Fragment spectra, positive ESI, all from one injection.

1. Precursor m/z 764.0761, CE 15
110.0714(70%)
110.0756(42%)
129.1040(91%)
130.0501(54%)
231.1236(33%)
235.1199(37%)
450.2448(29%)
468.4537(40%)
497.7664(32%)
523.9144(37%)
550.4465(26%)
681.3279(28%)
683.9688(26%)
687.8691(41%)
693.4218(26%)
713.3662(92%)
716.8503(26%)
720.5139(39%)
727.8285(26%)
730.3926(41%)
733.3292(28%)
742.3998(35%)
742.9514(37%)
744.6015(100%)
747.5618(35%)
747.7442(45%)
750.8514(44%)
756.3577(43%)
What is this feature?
Unknown. The spectrum may be mixed. tR 10.3 min.

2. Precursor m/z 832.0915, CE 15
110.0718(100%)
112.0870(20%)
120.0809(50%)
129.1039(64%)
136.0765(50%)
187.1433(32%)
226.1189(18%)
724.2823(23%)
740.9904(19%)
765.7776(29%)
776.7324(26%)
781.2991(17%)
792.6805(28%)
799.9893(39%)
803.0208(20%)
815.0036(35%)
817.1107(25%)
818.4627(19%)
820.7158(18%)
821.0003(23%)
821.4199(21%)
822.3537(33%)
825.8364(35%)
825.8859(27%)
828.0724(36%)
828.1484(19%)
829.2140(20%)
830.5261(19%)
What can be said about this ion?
Unknown. The spectrum may be mixed. tR 10.4 min.

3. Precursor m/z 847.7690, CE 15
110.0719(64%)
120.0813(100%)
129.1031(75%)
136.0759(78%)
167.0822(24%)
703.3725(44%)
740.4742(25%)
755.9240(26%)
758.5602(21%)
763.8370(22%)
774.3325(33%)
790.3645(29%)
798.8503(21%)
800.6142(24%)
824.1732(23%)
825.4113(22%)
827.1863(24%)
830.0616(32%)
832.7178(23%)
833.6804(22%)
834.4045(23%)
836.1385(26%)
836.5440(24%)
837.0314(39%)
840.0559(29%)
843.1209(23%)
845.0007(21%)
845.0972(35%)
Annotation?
No confident match or formula. The spectrum may be mixed. tR 10.4 min.

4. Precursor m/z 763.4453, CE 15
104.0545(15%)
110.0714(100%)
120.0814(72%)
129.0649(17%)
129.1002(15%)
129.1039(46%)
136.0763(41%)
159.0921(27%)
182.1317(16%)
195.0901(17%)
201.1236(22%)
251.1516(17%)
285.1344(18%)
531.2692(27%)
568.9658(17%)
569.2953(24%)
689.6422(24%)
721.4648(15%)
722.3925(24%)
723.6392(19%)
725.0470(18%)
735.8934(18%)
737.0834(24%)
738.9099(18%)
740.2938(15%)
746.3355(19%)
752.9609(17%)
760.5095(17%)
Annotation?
Unknown. The spectrum may be mixed. tR 10.5 min.

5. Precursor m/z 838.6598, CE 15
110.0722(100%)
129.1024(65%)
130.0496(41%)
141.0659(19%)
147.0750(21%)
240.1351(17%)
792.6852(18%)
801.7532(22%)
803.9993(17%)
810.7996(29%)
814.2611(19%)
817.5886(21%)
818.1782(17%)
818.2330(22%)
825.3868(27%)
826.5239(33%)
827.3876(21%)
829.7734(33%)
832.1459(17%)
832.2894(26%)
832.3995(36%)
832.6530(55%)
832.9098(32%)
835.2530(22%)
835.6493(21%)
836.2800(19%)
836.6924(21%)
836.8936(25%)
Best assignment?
Not annotated. The spectrum may be mixed. tR 9.9 min.

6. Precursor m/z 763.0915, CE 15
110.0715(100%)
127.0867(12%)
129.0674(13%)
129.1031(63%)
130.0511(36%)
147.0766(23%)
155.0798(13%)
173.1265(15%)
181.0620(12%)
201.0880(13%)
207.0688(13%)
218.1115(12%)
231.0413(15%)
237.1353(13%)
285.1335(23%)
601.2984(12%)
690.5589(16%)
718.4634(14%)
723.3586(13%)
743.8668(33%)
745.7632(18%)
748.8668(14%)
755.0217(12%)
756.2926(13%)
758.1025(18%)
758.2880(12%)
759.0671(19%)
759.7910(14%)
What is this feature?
No confident match or formula. The spectrum may be mixed. tR 9.8 min.

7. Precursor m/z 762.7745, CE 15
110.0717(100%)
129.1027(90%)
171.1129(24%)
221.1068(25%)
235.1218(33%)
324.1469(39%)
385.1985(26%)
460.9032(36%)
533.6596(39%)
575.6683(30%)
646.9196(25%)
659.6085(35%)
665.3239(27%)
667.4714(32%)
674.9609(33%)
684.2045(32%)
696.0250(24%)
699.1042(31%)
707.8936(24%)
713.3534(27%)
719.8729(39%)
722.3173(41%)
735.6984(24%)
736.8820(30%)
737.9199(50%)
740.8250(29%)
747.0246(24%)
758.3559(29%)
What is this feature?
No annotation. The spectrum may be mixed. tR 10.2 min.

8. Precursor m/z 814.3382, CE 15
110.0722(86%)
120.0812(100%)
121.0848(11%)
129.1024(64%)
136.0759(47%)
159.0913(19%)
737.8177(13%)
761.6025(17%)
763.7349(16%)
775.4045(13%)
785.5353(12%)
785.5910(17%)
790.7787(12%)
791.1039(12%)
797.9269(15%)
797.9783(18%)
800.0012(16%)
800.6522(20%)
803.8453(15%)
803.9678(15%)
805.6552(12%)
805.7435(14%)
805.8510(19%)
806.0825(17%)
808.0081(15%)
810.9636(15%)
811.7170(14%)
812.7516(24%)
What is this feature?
Not annotated. The spectrum may be mixed. tR 10.5 min.

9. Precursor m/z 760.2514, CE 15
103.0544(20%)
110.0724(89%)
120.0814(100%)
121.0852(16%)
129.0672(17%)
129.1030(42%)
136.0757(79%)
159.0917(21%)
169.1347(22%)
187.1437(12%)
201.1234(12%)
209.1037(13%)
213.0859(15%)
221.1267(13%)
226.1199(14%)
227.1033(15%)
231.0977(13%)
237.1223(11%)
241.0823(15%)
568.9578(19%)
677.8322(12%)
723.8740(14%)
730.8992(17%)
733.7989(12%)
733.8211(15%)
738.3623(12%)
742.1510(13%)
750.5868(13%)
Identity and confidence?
No confident match or formula. The spectrum may be mixed. tR 10.4 min.

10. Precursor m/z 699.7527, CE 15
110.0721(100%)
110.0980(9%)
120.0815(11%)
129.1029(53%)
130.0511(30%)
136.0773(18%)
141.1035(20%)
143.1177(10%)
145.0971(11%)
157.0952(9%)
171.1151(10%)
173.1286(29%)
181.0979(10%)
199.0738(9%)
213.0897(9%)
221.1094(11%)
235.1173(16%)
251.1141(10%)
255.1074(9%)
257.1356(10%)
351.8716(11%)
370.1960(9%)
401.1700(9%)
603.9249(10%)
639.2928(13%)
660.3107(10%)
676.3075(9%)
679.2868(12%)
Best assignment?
Not annotated. The spectrum may be mixed. tR 9.9 min.

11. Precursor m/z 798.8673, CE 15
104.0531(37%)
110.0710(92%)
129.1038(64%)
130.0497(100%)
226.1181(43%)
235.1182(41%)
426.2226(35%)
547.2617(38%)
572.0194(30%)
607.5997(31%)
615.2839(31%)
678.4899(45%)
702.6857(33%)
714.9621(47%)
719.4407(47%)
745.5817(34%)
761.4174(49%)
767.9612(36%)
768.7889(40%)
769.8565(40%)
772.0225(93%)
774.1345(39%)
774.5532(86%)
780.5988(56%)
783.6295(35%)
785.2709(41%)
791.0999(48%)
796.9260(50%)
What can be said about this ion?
No confident match or formula. The spectrum may be mixed. tR 10.2 min.

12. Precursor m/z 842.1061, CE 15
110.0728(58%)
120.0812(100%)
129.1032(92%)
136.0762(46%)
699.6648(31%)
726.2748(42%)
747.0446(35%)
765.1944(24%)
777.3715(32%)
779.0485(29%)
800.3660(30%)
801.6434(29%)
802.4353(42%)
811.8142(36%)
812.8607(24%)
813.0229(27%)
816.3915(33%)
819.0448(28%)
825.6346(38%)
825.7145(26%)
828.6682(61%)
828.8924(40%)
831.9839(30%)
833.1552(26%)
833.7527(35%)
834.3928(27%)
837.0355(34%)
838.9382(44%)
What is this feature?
No confident match or formula. The spectrum may be mixed. tR 10.4 min.

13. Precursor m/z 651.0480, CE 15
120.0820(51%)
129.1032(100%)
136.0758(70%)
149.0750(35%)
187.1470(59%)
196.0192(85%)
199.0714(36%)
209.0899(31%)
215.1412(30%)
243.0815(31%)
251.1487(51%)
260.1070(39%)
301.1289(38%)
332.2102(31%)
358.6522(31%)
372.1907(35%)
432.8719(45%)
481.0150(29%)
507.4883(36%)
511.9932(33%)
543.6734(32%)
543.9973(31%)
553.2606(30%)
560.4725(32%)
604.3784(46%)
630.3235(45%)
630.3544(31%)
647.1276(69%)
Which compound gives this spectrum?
No annotation. The spectrum may be mixed. tR 10.1 min.

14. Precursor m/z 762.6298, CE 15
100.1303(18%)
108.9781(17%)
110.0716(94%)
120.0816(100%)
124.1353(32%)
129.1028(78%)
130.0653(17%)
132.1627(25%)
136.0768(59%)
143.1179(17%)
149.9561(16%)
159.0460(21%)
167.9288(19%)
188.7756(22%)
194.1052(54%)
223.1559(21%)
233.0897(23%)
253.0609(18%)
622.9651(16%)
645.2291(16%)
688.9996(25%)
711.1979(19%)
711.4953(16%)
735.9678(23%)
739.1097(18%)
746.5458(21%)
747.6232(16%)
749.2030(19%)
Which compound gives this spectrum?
Unknown. The spectrum may be mixed. tR 10.5 min.

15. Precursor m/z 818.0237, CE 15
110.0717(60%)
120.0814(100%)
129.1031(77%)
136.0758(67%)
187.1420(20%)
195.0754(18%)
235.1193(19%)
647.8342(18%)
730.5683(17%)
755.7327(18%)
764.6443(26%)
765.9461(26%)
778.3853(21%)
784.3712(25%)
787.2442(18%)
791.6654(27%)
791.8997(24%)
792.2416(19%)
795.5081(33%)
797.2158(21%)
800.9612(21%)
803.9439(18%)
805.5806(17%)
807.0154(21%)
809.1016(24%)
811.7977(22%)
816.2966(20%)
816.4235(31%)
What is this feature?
Not annotated. The spectrum may be mixed. tR 10.4 min.

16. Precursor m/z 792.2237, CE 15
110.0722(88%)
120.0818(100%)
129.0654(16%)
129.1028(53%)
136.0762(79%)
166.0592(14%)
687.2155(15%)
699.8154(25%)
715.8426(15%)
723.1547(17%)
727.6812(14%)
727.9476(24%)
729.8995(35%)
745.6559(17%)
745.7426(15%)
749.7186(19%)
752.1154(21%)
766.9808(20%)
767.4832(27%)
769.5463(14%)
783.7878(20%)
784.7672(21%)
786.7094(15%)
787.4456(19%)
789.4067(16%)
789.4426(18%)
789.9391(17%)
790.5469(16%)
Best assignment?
Not annotated. The spectrum may be mixed. tR 10.3 min.

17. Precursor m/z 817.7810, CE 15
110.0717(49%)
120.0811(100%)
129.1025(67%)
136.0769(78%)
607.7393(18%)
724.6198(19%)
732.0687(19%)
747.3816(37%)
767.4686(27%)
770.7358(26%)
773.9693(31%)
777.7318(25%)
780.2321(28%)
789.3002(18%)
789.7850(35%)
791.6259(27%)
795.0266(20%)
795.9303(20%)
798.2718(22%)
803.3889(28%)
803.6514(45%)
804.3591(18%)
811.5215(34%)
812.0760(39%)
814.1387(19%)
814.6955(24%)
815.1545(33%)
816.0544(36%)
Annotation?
No confident match or formula. The spectrum may be mixed. tR 10.4 min.

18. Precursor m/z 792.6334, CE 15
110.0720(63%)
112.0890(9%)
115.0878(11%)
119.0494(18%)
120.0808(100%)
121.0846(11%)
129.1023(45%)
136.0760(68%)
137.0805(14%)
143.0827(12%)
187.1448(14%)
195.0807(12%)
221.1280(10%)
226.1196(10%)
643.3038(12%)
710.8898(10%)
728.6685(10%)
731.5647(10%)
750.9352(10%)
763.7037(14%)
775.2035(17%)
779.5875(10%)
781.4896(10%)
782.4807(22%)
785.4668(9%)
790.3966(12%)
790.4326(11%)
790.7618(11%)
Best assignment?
Reads as multiply charged ion. Another ion of the same compound would help confirm this. Confidence 0.90. The spectrum may be mixed. tR 10.4 min.

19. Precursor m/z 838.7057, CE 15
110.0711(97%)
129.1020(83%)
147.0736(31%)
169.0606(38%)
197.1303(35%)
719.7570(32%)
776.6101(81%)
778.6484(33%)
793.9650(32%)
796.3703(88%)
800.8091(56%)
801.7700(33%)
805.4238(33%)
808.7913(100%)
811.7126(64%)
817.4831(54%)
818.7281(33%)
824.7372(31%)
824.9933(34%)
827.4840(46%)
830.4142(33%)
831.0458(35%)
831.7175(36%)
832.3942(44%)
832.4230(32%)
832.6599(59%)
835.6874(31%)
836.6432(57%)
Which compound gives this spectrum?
No annotation. The spectrum may be mixed. tR 10.0 min.

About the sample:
Instrument: Waters SYNAPT G2-S
